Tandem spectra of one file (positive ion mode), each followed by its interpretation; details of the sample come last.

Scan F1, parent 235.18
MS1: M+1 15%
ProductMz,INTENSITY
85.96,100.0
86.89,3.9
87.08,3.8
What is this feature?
Tentative composition C14H23N2O+. This spectrum alone may not be enough to confirm it. tR 161 s. CE 35.

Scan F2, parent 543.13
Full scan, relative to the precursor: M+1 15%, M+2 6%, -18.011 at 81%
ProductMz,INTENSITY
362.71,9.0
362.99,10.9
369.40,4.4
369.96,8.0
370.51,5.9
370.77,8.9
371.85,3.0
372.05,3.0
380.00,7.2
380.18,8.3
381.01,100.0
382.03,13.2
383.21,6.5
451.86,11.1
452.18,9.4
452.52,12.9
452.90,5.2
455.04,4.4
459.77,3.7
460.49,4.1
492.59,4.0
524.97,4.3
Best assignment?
Tentative composition C21H28NaO15+. This spectrum alone may not be enough to confirm it. tR 379 s. CE 35.

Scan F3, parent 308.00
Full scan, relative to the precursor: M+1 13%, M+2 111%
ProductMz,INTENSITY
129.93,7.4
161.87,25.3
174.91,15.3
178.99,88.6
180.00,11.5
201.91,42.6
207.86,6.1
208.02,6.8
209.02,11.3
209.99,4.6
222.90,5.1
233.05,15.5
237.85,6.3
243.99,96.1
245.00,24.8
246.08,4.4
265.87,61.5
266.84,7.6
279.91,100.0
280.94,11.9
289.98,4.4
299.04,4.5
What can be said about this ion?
Tentative composition C13H8Cl2N3O2+. May be an in-source fragment. tR 604 s. CE 35.

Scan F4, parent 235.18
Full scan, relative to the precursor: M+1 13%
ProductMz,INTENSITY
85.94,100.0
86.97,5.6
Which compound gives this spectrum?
Tentative composition C14H23N2O+. This spectrum alone may not be enough to confirm it. tR 667 s. CE 35.

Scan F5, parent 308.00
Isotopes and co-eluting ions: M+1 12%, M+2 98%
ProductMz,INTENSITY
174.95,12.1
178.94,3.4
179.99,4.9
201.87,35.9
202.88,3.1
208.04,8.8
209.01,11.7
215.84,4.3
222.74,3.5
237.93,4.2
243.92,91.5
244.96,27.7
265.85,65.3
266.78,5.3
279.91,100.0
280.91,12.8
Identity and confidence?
Tentative composition C13H8Cl2N3O2+. May be an in-source fragment. tR 812 s. CE 35.

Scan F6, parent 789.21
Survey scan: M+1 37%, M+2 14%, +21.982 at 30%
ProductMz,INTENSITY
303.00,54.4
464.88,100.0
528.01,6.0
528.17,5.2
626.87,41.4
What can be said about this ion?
Tentative composition C33H41O22+. A better scan would help confirm this. tR 1395 s. CE 35.

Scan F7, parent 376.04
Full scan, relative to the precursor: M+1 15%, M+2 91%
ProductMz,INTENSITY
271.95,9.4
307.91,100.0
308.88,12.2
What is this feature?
Tentative composition C15H17Cl3N3O2+. A better scan would help confirm this. tR 1528 s. CE 35.

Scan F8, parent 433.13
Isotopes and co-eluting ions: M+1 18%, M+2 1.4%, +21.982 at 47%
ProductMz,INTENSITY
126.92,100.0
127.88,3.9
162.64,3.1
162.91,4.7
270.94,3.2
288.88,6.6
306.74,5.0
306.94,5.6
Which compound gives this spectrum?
Tentative composition C18H25O12+. This spectrum alone may not be enough to confirm it. tR 1643 s. CE 35.

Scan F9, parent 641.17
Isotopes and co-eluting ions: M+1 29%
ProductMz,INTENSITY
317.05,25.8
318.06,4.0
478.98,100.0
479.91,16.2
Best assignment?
Tentative composition C28H33O17+. This spectrum alone may not be enough to confirm it. tR 1740 s. CE 35.

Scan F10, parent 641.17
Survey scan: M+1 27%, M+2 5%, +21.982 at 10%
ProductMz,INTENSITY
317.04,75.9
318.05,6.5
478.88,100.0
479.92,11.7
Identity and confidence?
Tentative composition C28H33O17+. This spectrum alone may not be enough to confirm it. tR 1763 s. CE 35.

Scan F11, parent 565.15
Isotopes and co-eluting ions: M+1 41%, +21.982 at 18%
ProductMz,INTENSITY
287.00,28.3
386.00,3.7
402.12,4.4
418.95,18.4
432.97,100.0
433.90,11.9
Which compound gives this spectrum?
Tentative composition C26H29O14+. This spectrum alone may not be enough to confirm it. tR 2170 s. CE 35.

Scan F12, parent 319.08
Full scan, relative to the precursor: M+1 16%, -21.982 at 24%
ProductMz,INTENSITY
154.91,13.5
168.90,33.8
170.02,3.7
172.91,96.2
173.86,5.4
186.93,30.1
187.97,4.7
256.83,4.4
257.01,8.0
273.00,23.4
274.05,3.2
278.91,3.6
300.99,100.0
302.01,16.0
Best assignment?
Tentative composition C14H16NaO7+. This spectrum alone may not be enough to confirm it. tR 2186 s. CE 35.

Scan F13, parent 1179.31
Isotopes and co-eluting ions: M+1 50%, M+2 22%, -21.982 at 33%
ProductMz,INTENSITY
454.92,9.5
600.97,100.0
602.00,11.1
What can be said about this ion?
Composition C54H60NaO28+; not identified further. This ion alone may not settle the call. tR 2203 s. CE 35.

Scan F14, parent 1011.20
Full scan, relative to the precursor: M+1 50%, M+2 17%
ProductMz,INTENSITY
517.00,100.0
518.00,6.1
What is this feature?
C44H44NaO26+; most likely C22H22O13 as [2M+Na]+. No structure assigned. Class: Flavonoids. This ion alone may not settle the call. tR 2219 s. CE 35.

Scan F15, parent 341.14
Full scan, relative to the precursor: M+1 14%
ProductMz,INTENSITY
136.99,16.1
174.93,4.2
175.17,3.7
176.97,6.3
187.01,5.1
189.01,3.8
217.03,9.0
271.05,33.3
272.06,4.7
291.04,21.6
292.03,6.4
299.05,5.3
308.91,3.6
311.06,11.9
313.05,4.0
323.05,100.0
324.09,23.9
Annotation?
Tentative composition C20H21O5+. This spectrum alone may not be enough to confirm it. tR 2300 s. CE 35.

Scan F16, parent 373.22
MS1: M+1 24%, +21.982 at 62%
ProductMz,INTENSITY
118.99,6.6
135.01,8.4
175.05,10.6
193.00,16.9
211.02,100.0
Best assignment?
Tentative composition C19H33O7+. This spectrum alone may not be enough to confirm it. tR 2344 s. CE 35.

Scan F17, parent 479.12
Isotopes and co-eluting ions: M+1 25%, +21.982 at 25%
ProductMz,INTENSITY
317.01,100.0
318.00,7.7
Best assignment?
Tentative composition C22H23O12+. This spectrum alone may not be enough to confirm it. tR 2448 s. CE 35.

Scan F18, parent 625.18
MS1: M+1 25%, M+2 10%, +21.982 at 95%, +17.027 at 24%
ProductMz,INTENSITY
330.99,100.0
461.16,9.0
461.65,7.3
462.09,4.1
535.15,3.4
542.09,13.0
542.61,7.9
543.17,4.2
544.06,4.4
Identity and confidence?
Tentative composition C28H33O16+. This spectrum alone may not be enough to confirm it. tR 2476 s. CE 35.

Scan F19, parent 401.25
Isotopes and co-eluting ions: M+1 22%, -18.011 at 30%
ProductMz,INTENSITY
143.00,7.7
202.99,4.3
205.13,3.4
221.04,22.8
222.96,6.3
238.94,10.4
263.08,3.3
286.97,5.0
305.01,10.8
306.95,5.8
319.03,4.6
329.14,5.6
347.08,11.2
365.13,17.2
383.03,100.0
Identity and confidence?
Tentative composition C21H37O7+. This spectrum alone may not be enough to confirm it. tR 2565 s. CE 35.

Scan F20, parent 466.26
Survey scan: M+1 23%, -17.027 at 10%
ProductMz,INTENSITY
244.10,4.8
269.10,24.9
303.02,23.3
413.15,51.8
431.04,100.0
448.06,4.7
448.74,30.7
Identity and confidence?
Tentative composition C21H40NO10+. This spectrum alone may not be enough to confirm it. tR 2807 s. CE 35.

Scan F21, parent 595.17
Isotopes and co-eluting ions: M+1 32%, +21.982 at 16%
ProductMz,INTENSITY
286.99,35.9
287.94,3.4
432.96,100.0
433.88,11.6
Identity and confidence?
Tentative composition C27H31O15+. This spectrum alone may not be enough to confirm it. tR 3003 s. CE 35.

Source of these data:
Organism listed for the study: Lotus japonicus
MS platform: LTQ-FT (Thermo Fisher Scientific)
Run details: organism: Lotus japonicus; ecotype: B-129; tissue: stem
Data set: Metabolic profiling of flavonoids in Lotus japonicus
